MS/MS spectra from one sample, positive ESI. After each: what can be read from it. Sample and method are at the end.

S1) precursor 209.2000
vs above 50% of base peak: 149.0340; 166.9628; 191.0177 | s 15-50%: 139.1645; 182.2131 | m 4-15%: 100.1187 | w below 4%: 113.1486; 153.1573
Composition C13H25N2+; not identified further. A better scan would help confirm this. Some main peaks are unassigned, so the spectrum may be mixed. RT = 1375 s

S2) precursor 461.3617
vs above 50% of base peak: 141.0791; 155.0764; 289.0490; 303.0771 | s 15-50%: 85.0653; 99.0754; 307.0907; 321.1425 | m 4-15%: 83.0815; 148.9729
Composition C29H49O4+; not identified further. A better scan would help confirm this. Some main peaks are unassigned, so the spectrum may be mixed. RT = 1381 s

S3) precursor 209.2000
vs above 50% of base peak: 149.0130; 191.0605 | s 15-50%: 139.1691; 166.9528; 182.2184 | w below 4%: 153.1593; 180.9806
Tentative composition C13H25N2+. A better scan would help confirm this. Some main peaks are unassigned, so the spectrum may be mixed. RT = 1385 s

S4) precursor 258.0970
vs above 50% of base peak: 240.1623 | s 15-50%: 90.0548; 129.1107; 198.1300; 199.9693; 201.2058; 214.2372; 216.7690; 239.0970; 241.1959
By mass alone: 90.0548 C3H8NO2+. RT = 1390 s

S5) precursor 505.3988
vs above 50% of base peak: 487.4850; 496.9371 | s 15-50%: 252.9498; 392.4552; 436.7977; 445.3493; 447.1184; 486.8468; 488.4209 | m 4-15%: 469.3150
Tentative composition C30H53N2O4+. A better scan would help confirm this. Some main peaks are unassigned, so the spectrum may be mixed. RT = 1393 s

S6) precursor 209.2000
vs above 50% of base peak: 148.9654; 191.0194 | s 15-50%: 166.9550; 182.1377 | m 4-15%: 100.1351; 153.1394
Tentative composition C13H25N2+. A better scan would help confirm this. Some main peaks are unassigned, so the spectrum may be mixed. RT = 1394 s

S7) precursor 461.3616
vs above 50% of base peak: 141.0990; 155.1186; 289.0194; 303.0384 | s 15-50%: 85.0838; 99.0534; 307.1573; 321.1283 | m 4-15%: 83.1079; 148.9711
Composition C29H49O4+; not identified further. A better scan would help confirm this. Some main peaks are unassigned, so the spectrum may be mixed. RT = 1401 s

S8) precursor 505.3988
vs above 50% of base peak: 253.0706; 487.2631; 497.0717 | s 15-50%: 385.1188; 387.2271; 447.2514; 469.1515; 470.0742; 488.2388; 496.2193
Tentative composition C30H53N2O4+. A better scan would help confirm this. Some main peaks are unassigned, so the spectrum may be mixed. RT = 1403 s

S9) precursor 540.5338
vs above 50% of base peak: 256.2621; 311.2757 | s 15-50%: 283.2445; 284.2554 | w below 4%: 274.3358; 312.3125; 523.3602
Composition C34H70NO3+; not identified further. A better scan would help confirm this. RT = 1407 s

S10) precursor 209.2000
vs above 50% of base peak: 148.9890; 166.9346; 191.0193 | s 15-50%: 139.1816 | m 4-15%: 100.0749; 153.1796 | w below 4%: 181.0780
Composition C13H25N2+; not identified further. A better scan would help confirm this. Some main peaks are unassigned, so the spectrum may be mixed. RT = 1413 s

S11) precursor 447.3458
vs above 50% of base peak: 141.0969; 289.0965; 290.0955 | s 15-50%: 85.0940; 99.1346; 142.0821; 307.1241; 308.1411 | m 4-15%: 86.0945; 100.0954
Tentative composition C28H47O4+. A better scan would help confirm this. Some main peaks are unassigned, so the spectrum may be mixed. RT = 1421 s

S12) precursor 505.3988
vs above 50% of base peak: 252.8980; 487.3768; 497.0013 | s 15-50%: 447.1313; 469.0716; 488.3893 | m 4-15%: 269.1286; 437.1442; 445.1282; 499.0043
Tentative composition C30H53N2O4+. A better scan would help confirm this. Some main peaks are unassigned, so the spectrum may be mixed. RT = 1422 s

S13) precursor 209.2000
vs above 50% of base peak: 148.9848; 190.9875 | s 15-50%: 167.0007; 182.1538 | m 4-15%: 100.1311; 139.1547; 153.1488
Tentative composition C13H25N2+. A better scan would help confirm this. Some main peaks are unassigned, so the spectrum may be mixed. RT = 1423 s

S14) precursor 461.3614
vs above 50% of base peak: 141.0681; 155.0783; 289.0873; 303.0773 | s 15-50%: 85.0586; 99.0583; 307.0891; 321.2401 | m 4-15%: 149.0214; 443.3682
Composition C29H49O4+; not identified further. A better scan would help confirm this. Some main peaks are unassigned, so the spectrum may be mixed. RT = 1426 s

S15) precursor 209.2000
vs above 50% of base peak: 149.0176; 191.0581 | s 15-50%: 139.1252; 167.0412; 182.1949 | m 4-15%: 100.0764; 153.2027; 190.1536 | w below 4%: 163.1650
Composition C13H25N2+; not identified further. A better scan would help confirm this. Some main peaks are unassigned, so the spectrum may be mixed. RT = 1433 s

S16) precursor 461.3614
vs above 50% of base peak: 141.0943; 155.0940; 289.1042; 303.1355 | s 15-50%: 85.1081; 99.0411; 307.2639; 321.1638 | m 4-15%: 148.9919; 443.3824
Composition C29H49O4+; not identified further. A better scan would help confirm this. Some main peaks are unassigned, so the spectrum may be mixed. RT = 1436 s

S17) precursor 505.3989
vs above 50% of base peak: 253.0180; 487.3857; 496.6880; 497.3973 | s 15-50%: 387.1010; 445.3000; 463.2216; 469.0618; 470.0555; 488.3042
Tentative composition C30H53N2O4+. A better scan would help confirm this. RT = 1442 s

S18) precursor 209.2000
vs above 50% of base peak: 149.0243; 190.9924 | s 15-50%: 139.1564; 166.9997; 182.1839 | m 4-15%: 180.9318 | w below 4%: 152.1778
Tentative composition C13H25N2+. A better scan would help confirm this. Some main peaks are unassigned, so the spectrum may be mixed. RT = 1442 s

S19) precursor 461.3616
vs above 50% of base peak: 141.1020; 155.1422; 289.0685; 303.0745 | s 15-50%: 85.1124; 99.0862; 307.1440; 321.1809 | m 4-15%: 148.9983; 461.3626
Composition C29H49O4+; not identified further. A better scan would help confirm this. Some main peaks are unassigned, so the spectrum may be mixed. RT = 1446 s

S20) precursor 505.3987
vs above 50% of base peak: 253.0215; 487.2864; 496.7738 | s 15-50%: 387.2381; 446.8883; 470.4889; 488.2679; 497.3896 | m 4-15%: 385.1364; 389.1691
Tentative composition C30H53N2O4+. A better scan would help confirm this. Some main peaks are unassigned, so the spectrum may be mixed. RT = 1452 s

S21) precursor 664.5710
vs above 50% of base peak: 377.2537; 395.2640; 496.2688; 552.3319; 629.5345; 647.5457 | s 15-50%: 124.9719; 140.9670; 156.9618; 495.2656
Reads as inorganic or metal-containing ion. A better scan would help confirm this. RT = 1455 s

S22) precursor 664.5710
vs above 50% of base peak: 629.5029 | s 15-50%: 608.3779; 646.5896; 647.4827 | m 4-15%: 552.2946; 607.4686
Reads as inorganic or metal-containing ion. A better scan would help confirm this. RT = 1456 s

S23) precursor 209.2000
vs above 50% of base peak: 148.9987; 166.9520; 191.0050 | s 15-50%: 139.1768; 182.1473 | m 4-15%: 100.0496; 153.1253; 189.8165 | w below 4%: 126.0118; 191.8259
Tentative composition C13H25N2+. A better scan would help confirm this. Some main peaks are unassigned, so the spectrum may be mixed. RT = 1462 s

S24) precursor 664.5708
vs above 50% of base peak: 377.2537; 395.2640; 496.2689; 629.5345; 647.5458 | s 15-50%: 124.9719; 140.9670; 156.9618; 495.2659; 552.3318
Tentative formulas, best first: C37H78NO8+ 0.45. Neutral losses: NH3 to 647.5458, H2O + NH3 to 629.5345. RT = 1469 s

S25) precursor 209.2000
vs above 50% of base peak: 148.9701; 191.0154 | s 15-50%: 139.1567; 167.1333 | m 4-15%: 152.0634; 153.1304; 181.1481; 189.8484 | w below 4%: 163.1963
Tentative composition C13H25N2+. A better scan would help confirm this. Some main peaks are unassigned, so the spectrum may be mixed. RT = 1482 s

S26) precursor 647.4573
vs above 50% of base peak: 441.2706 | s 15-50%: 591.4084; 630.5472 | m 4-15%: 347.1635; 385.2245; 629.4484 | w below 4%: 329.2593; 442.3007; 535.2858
Composition C42H64O3P+; not identified further. A better scan would help confirm this. RT = 1489 s

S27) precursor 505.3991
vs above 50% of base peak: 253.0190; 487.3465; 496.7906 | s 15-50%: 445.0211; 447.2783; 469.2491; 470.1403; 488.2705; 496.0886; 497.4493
Tentative composition C30H53N2O4+. A better scan would help confirm this. Some main peaks are unassigned, so the spectrum may be mixed. RT = 1491 s

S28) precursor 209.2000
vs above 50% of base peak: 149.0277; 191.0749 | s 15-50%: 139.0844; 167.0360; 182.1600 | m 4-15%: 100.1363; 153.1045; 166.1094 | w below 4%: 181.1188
Tentative composition C13H25N2+. A better scan would help confirm this. Some main peaks are unassigned, so the spectrum may be mixed. RT = 1492 s

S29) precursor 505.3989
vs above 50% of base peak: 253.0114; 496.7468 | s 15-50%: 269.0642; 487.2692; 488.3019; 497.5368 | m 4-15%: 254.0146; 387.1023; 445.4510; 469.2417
Tentative composition C30H53N2O4+. A better scan would help confirm this. Some main peaks are unassigned, so the spectrum may be mixed. RT = 1501 s

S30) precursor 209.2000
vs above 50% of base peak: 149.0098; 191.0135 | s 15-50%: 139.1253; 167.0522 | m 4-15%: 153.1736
Composition C13H25N2+; not identified further. A better scan would help confirm this. Some main peaks are unassigned, so the spectrum may be mixed. RT = 1503 s

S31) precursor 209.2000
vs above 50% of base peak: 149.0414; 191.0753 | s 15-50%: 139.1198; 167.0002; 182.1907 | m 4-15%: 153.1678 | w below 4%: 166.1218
Composition C13H25N2+; not identified further. A better scan would help confirm this. Some main peaks are unassigned, so the spectrum may be mixed. RT = 1512 s

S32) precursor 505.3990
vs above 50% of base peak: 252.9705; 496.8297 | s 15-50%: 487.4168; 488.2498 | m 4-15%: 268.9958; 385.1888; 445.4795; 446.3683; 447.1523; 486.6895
Tentative composition C30H53N2O4+. A better scan would help confirm this. Some main peaks are unassigned, so the spectrum may be mixed. RT = 1522 s

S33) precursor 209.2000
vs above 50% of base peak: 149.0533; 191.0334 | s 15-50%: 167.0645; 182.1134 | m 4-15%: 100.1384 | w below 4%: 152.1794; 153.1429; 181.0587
Composition C13H25N2+; not identified further. A better scan would help confirm this. Some main peaks are unassigned, so the spectrum may be mixed. RT = 1523 s

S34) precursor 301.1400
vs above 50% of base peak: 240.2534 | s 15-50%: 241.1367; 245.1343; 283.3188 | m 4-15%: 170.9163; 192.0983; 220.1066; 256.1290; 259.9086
Composition C16H22NaO4+; not identified further. This ion alone may not settle the call. RT = 1525 s

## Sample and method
Instrument: LTQ Velos ETD
Run details: run type: blank; method: lipidomics LC-MS/MS positive mode
Dataset: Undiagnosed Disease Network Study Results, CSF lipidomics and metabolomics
